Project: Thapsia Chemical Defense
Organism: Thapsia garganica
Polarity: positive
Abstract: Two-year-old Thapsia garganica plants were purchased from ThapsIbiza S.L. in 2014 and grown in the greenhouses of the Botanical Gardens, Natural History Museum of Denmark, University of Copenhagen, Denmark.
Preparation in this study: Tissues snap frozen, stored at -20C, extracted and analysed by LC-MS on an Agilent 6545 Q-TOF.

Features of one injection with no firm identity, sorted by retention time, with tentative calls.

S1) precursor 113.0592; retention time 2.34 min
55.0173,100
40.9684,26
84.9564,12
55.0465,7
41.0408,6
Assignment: Tentative composition C6H9O2+. Estimated probability 0.54.

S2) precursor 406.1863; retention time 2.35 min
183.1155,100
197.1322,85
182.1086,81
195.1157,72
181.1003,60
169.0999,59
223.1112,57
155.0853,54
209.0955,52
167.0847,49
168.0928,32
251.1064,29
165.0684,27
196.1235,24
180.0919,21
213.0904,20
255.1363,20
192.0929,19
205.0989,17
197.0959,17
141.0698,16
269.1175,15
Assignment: Likely calcium adduct ion: CaC17H34O8+. Estimated probability 0.76.

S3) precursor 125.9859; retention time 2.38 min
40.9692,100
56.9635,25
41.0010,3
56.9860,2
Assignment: Reads as inorganic or metal-containing ion. Estimated probability 0.80.

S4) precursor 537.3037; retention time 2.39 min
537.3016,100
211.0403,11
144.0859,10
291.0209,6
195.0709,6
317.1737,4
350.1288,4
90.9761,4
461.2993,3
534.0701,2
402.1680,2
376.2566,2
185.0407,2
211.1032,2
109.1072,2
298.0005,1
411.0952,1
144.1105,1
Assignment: Tentative composition C27H46NaO9+. A better scan would help confirm this.

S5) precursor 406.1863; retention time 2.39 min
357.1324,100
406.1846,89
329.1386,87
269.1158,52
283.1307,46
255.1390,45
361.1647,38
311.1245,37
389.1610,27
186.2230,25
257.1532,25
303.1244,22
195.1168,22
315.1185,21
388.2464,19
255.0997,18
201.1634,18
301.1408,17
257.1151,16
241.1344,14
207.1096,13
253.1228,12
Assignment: Precursor loses NH3 to 389.1610, CH3NO to 361.1647. Tentative composition C21H28NO7+. Estimated probability 0.63.

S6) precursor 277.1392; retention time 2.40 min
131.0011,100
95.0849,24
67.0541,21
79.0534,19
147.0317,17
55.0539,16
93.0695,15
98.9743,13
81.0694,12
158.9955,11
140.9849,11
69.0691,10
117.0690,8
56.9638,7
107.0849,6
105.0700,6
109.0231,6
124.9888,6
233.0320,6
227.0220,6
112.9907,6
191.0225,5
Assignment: Tentative composition C14H22NaO4+. The call may need more than this one scan. Much of the strong signal is not assigned to this ion.

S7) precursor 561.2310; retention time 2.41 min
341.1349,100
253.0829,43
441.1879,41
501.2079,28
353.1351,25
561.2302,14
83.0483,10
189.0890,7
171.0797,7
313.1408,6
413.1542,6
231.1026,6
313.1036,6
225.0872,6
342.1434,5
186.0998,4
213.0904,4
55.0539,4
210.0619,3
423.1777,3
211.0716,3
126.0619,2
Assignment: Precursor loses C2H4O2 to 501.2079. Tentative composition C29H37O11+. A better scan would help confirm this. Estimated probability 0.79.

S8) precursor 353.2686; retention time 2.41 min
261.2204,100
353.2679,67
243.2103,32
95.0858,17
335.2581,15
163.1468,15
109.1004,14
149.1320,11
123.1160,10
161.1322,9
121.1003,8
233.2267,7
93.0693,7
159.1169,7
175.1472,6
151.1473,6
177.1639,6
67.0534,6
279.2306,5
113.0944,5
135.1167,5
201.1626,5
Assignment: Precursor loses H2O to 335.2581. Tentatively the lipid MG 18:3 (C21H36O4, [M+H]+). Estimated probability 0.51.
